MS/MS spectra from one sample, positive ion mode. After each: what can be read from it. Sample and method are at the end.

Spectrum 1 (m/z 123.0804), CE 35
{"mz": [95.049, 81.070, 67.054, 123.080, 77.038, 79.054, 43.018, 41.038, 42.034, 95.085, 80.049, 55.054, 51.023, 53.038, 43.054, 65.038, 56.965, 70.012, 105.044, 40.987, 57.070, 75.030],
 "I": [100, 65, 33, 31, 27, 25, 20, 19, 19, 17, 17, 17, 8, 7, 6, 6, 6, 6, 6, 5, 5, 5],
 "annotation": ["C6H7O+ loss of C2H4", "C6H9+ loss of C2H2O", "C5H7+ loss of C3H4O", "precursor", "C6H5+ loss of C2H6O", "C6H7+ loss of C2H4O", "C2H3O+ loss of C6H8", "C3H5+ loss of C5H6O", "", "C7H11+ loss of CO", "", "C4H7+ loss of C4H4O", "C4H3+ loss of C4H8O", "C4H5+ loss of C4H6O", "C3H7+ loss of C5H4O", "C5H5+ loss of C3H6O", "", "", "", "", "C4H9+ loss of C4H2O", ""]}
Interpretation: Likely formula C8H10O ([M+H]+, ion C8H11O+). Confidence 0.86. The spectrum may be mixed. Retention 15.0 min.
Structure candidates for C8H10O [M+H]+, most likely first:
- 4-Ethylphenol, CCc1ccc(O)cc1 0.32
- 2-Ethylphenol, CCc1ccccc1O 0.05
- 3-Ethylphenol, CCc1cccc(O)c1 0.05
- other 0.58

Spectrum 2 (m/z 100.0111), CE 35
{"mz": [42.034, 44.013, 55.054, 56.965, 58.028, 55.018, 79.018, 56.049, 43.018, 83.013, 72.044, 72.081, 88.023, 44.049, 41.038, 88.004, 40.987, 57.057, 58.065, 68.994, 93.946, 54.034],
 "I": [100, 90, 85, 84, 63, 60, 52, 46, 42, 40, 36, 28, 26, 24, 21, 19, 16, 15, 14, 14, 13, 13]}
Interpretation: Formula: undetermined. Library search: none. The spectrum may be mixed. Retention 14.1 min.

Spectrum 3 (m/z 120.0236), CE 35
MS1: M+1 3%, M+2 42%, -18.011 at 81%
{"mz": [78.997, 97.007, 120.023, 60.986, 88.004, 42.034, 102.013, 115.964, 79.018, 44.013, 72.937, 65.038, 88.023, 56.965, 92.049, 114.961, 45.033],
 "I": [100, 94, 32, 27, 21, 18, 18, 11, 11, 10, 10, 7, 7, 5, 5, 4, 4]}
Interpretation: Losses from the precursor: H2O to 102.013. Small ions: 42.034 C2H4N+. Formula: undetermined. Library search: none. Retention 14.8 min.

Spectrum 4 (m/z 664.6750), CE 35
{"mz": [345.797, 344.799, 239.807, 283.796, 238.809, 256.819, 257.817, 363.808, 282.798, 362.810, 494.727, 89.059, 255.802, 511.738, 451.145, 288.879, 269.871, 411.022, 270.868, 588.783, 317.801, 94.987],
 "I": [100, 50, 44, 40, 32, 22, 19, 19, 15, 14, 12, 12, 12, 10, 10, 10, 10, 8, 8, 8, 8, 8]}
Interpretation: Reads as inorganic or metal-containing ion. Confidence 0.80. Retention 13.1 min.

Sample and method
Source: Homo sapiens
Mass spectrometer: Thermo Orbitrap Fusion Lumos Tribrid
Study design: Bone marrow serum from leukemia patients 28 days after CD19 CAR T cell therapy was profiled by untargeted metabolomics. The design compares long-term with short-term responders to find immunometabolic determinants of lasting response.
This injection: treatment: CD19 CAR T cell therapy; material: bone marrow serum; time: day 28 after CAR T infusion; method: reversed-phase positive; clinical group: leukemia, short-term responder to CD19 CAR T therapy
Dataset: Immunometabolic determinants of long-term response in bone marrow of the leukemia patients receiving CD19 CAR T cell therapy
